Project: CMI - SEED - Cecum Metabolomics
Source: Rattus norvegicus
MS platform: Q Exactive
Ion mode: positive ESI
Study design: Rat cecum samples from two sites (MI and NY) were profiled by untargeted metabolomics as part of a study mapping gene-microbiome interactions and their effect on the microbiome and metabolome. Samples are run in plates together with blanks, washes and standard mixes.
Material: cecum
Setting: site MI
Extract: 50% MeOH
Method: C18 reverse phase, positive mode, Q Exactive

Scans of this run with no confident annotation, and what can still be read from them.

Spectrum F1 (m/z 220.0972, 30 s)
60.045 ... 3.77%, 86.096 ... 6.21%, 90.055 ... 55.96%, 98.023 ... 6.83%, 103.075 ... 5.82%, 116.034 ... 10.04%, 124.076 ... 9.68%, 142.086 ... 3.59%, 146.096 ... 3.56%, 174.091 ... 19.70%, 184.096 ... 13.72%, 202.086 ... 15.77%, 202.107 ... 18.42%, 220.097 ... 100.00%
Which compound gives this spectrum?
Ion formula probably C12H14NO3+. (p = 0.71).
Assigned peaks: 60.045: C2H6NO+ | 90.055: C3H8NO2+ | 98.023: C4H4NO2+ | 116.034: C4H6NO3+ | 124.076: C7H10NO+ (loss of C5H4O2) | 146.096: C10H12N+ (loss of C2H2O3) | 174.091: C11H12NO+ (loss of CH2O2) | 202.086: C12H12NO2+ (loss of H2O) | 220.097: precursor

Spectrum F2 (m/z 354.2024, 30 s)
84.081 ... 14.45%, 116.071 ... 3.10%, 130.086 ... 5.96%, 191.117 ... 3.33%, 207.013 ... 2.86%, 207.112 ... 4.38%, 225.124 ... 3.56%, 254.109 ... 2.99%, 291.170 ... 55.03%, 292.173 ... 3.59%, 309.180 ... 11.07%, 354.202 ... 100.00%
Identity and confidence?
Ion formula probably C17H28N3O5+. (p = 0.64).
Assigned peaks: 84.081: C5H10N+ | 116.071: C5H10NO2+ | 130.086: C6H12NO2+ | 191.117: C11H15N2O+ | 207.112: C11H15N2O2+ | 225.124: C11H17N2O3+ | 291.170: C16H23N2O3+ (loss of CH5NO2) | 309.180: C16H25N2O4+ (loss of CH3NO) | 354.202: precursor

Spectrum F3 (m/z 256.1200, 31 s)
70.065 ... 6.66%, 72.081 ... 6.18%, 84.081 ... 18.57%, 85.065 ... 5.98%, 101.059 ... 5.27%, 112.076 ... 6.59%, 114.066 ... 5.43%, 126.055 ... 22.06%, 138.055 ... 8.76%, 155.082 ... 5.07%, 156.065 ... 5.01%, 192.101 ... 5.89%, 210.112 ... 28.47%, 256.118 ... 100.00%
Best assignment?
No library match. Ranked ion formulas (unconfirmed): C10H15FN5O2+ (92% of fragment height). By mass alone: 138.055 C7H8NO2+, 126.055 C6H8NO2+, 114.066 C4H8N3O+, 112.076 C6H10NO+, 85.065 C5H9O+, 84.081 C5H10N+, 72.081 C4H10N+, 70.065 C4H8N+.

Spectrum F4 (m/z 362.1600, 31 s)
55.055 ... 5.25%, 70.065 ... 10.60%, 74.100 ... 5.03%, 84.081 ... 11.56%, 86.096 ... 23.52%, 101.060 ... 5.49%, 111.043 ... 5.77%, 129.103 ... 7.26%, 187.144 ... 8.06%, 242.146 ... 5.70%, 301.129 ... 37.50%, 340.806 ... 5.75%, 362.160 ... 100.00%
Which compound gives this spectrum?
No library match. No confident formula. By mass alone: 129.103 C6H13N2O+, 101.060 C5H9O2+, 86.096 C5H12N+, 84.081 C5H10N+, 70.065 C4H8N+, 55.055 C4H7+.

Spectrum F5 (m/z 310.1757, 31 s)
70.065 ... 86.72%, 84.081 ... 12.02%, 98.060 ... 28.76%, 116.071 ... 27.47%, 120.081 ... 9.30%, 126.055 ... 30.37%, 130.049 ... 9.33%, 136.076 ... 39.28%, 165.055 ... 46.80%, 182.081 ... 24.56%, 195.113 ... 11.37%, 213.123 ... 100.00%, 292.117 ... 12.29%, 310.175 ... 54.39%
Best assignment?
[M+H]+ of C15H23N3O4; probably Pro-Pro-Pro, O=C(O)C1CCCN1C(=O)C1CCCN1C(=O)C1CCCN1 or a near isomer. (p = 0.74).
Ranked candidates for C15H23N3O4 [M+H]+: Pro-Pro-Pro, O=C(O)C1CCCN1C(=O)C1CCCN1C(=O)C1CCCN1, p=74% | not listed, p=26%
Assigned peaks: 70.065: C4H8N+ | 84.081: C5H10N+ | 98.060: C5H8NO+ | 116.071: C5H10NO2+ | 120.081: C8H10N+ | 126.055: C6H8NO2+ | 130.049: C5H8NO3+ | 136.076: C8H10NO+ | 165.055: C9H9O3+ | 182.081: C9H12NO3+ | 195.113: C10H15N2O2+ | 213.123: C10H17N2O3+ (loss of C5H7NO) | 310.175: precursor

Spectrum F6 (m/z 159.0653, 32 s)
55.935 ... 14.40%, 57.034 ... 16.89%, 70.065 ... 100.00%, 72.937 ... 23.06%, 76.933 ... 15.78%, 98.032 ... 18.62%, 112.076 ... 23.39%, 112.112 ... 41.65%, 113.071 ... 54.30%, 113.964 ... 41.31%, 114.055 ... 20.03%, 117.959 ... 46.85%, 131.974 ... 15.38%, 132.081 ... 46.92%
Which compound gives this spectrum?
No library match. No confident formula. By mass alone: 114.055 C5H8NO2+, 113.071 C5H9N2O+, 57.034 C3H5O+.

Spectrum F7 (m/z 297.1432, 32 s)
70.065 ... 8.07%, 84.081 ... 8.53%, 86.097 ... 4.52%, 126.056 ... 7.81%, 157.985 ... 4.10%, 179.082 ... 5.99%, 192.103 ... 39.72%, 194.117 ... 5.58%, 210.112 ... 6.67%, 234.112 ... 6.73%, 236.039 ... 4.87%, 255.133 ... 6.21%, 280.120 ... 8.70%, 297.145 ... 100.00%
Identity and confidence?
Ion C14H21N2O5+, likely [M+H]+ of C14H20N2O5; structure open. Class: Carboxylic acids and derivatives. This scan alone may not settle the call. (p = 0.84).
Ranked candidates for C14H20N2O5 [M+H]+: CC(=O)NC(CCCCn1cc(O)c(=O)cc1C)C(=O)O (in silico), p=6% | CC(=O)NC(CCCCn1ccc(=O)c(O)c1C)C(=O)O (in silico), p=4% | CC(=O)NC(CCCCNCC(=O)c1ccco1)C(=O)O (in silico), p=3% | not listed, p=87%
Assigned peaks: 70.065: C4H8N+ | 84.081: C5H10N+ | 86.097: C5H12N+ | 126.056: C6H8NO2+ | 179.082: C9H11N2O2+ | 192.103: C11H14NO2+ | 194.117: C11H16NO2+ | 210.112: C11H16NO3+ (loss of C3H5NO2) | 234.112: C13H16NO3+ (loss of CH5NO2) | 255.133: C12H19N2O4+ (loss of C2H2O) | 297.145: precursor

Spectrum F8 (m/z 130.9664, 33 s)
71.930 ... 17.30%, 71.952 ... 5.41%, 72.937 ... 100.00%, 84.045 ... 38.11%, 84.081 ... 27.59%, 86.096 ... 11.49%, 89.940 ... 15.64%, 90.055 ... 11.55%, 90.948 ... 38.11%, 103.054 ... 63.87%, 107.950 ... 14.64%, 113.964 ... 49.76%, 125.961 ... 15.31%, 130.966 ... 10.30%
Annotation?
Reads as iron adduct ion (FeC2H5NO2+). (p = 0.97)

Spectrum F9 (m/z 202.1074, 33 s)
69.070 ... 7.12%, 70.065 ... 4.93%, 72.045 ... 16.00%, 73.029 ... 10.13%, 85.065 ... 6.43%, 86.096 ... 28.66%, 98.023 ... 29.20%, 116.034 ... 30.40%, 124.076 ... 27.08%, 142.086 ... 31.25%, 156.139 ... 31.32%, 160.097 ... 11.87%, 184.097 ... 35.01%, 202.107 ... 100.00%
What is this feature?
Likely pantothenic acid, CC(C)(CO)C(O)C(=O)NCCC(=O)O (C9H17NO5, [M+H-H2O]+). Class: Organooxygen compounds. (p = 0.89).
Ranked candidates for C9H17NO5 [M+H-H2O]+: pantothenic acid, CC(C)(CO)C(O)C(=O)NCCC(=O)O, p=89% | not listed, p=11%
Assigned peaks: 69.070: C5H9+ | 70.065: C4H8N+ | 72.045: C3H6NO+ | 73.029: C3H5O2+ | 85.065: C5H9O+ | 86.096: C5H12N+ | 98.023: C4H4NO2+ | 116.034: C4H6NO3+ (loss of C5H10O) | 124.076: C7H10NO+ (loss of C2H6O3) | 142.086: C7H12NO2+ (loss of C2H4O2) | 160.097: C7H14NO3+ (loss of C2H2O) | 184.097: C9H14NO3+ (loss of H2O) | 202.107: precursor

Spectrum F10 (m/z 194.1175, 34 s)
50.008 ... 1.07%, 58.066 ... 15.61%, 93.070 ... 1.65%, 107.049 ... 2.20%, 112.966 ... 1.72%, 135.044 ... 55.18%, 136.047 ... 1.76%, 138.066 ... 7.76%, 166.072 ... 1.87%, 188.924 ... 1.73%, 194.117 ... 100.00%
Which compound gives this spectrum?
Tentatively (4-carboxyphenyl)methyl-trimethylazanium, C[N+](C)(C)Cc1ccc(C(=O)O)cc1 (C11H16NO2, [M]+). (p = 0.56).
Ranked candidates for C11H16NO2 [M]+: (4-carboxyphenyl)methyl-trimethylazanium, C[N+](C)(C)Cc1ccc(C(=O)O)cc1, p=56% | (3-carboxyphenyl)methyl-trimethylazanium, C[N+](C)(C)Cc1cccc(C(=O)O)c1, p=6% | not listed, p=38%
Assigned peaks: 58.066: C3H8N+ | 135.044: C8H7O2+ (loss of C3H9N) | 194.117: precursor

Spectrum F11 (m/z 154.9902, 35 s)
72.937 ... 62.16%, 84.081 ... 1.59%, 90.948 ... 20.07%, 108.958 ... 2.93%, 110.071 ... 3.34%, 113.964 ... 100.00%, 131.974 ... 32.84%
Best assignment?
Reads as inorganic or metal-containing ion. (p = 0.80)

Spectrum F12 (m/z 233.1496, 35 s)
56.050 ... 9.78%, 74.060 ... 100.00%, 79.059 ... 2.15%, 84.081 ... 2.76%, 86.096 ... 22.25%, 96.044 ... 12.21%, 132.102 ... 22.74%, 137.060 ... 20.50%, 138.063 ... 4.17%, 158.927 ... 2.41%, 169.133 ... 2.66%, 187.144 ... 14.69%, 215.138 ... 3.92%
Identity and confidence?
Ion C10H21N2O4+, likely [M+H]+ of C10H20N2O4; structure open. Class: Carboxylic acids and derivatives. (p = 0.97).
Ranked candidates for C10H20N2O4 [M+H]+: Threonylleucine, CC(C)CC(NC(=O)C(N)C(C)O)C(=O)O, p=30% | Thr-Ile, CCC(C)C(NC(=O)C(N)C(C)O)C(=O)O, p=10% | not listed, p=60%
Assigned peaks: 56.050: C3H6N+ | 74.060: C3H8NO+ | 86.096: C5H12N+ | 96.044: C5H6NO+ | 132.102: C6H14NO2+ | 137.060: C8H9O2+ (loss of C2H12N2O2) | 187.144: C9H19N2O2+ (loss of CH2O2)

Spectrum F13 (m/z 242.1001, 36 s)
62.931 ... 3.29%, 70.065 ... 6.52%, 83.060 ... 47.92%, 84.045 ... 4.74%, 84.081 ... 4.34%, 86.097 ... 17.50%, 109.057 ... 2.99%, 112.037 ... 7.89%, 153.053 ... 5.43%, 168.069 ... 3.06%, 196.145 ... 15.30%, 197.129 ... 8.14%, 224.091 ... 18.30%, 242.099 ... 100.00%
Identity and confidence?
Composition C9H17NNaO5+; not identified further. This scan alone may not settle the call.

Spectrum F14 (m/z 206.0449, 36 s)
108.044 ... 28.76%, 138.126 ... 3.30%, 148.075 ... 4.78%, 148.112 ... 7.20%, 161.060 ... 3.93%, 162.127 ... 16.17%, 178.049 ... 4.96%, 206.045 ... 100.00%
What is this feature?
Ion formula probably C10H8NO4+.

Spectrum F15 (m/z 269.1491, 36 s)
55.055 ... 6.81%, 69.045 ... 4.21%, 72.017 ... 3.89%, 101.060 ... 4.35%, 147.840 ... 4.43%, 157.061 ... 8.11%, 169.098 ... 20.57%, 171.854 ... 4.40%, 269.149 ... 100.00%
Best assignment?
Ion formula probably C13H21N2O4+. Another ion of the same compound would help confirm this. (p = 0.85).
Assigned peaks: 55.055: C4H7+ | 69.045: C3H5N2+ | 101.060: C5H9O2+ | 157.061: C6H9N2O3+ | 169.098: C8H13N2O2+ | 269.149: precursor

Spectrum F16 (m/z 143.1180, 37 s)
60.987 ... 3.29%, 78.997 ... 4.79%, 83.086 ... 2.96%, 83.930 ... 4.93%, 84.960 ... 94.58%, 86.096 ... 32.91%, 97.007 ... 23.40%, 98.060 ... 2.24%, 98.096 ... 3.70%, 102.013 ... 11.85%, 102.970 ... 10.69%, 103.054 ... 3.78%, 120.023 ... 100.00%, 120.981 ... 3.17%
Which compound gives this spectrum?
Ion C7H15N2O+, likely [M+H]+ of C7H14N2O; structure open. Some main peaks are unassigned, so the spectrum may be mixed.

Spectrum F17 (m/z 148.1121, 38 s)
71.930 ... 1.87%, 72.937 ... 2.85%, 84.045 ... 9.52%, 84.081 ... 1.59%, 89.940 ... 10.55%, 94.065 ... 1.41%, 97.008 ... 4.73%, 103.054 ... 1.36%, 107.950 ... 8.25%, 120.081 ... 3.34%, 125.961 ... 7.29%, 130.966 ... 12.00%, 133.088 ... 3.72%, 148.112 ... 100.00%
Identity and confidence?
Ion formula probably C10H14N+. Another ion of the same compound would help confirm this.

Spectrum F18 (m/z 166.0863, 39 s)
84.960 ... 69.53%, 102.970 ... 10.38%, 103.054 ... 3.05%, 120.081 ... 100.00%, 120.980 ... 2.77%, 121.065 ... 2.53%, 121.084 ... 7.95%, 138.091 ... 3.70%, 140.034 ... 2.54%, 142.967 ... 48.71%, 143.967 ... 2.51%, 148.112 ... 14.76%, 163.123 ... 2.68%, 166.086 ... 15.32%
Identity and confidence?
Likely Phenylalanine, NC(Cc1ccccc1)C(=O)O (C9H11NO2, [M+H]+). Some main peaks are unassigned, so the spectrum may be mixed.

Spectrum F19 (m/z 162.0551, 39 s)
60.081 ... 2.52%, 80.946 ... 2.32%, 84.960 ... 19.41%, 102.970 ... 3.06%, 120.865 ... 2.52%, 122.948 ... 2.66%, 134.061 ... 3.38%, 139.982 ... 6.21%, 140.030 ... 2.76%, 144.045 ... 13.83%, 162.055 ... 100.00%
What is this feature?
Composition C9H8NO2+; not identified further.

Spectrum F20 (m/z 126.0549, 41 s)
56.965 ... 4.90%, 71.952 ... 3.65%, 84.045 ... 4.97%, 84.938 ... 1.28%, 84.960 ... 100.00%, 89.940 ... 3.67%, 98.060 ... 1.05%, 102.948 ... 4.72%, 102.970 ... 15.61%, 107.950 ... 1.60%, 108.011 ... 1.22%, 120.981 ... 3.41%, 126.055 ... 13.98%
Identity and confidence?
Composition C6H8NO2+; not identified further. This scan alone may not settle the call. Some main peaks are unassigned, so the spectrum may be mixed.

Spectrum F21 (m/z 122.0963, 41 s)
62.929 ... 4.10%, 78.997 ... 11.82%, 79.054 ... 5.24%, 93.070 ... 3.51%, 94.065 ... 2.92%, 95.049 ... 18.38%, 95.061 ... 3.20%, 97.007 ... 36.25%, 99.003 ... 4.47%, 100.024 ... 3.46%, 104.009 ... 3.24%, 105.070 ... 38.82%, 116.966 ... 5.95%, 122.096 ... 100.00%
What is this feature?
Composition C8H12N+; not identified further.

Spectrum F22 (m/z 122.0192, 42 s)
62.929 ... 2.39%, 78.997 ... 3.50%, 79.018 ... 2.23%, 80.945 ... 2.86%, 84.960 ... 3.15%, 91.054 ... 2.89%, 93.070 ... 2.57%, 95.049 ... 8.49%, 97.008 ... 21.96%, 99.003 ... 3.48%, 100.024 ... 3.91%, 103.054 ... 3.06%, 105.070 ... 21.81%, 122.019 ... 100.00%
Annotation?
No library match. No confident formula.

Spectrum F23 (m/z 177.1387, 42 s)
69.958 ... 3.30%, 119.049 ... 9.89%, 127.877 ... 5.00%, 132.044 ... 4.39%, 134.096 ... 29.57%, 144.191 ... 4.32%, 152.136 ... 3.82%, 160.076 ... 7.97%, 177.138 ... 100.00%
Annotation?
Ion C11H17N2+, likely [M+H]+ of C11H16N2; structure open.

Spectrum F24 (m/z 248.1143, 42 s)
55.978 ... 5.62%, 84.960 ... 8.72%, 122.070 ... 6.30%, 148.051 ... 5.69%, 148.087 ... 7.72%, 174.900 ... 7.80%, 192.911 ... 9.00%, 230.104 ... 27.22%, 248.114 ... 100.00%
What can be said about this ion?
Ion C11H14N5O2+, likely [M+H]+ of C11H13N5O2; structure open. This scan alone may not settle the call. (p = 0.71).
Assigned peaks: 148.051: C7H6N3O+ | 148.087: C8H10N3+ | 230.104: C11H12N5O+ (loss of H2O) | 248.114: precursor

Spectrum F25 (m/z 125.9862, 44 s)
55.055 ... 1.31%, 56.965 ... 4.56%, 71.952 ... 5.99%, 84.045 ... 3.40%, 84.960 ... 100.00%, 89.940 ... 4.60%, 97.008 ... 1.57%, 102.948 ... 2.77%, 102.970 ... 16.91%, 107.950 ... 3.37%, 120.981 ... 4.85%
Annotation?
Reads as calcium adduct ion (CaC3H4NO2+). (p = 0.65)

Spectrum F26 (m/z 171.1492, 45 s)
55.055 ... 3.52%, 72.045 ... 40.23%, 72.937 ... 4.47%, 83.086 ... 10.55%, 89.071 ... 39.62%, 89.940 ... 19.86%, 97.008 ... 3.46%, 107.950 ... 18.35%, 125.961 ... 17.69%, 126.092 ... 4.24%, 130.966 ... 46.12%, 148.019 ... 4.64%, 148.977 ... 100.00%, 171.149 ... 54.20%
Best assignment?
Ion formula probably C9H19N2O+. Some main peaks are unassigned, so the spectrum may be mixed.

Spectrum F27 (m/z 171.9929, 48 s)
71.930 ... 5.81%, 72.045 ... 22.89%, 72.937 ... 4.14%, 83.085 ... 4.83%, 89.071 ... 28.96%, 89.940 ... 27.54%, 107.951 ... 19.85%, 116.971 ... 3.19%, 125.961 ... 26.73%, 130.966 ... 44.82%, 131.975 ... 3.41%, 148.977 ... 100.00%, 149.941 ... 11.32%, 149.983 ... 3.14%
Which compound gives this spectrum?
Reads as inorganic or metal-containing ion. (p = 0.80)

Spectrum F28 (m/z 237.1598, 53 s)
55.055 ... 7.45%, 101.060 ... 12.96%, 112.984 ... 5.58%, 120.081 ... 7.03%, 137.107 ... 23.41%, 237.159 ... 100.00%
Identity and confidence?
Ion C13H21N2O2+, likely [M+H]+ of C13H20N2O2; structure open. (p = 0.88).
Ranked candidates for C13H20N2O2 [M+H]+: N-[(3-ethyl-2-pyridinyl)methyl]-4-hydroxypentanamide, CCc1cccnc1CNC(=O)CCC(C)O, p=7% | N-[(3-ethyl-2-pyridinyl)methyl]-5-hydroxypentanamide, CCc1cccnc1CNC(=O)CCCCO, p=6% | not listed, p=87%
Assigned peaks: 55.055: C4H7+ | 101.060: C5H9O2+ | 120.081: C8H10N+ | 137.107: C8H13N2+ | 237.159: precursor

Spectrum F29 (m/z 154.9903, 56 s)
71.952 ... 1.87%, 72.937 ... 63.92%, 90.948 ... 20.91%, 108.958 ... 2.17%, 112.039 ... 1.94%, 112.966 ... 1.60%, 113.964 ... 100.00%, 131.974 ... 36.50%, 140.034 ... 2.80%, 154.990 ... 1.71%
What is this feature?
Reads as inorganic or metal-containing ion. (p = 0.80)
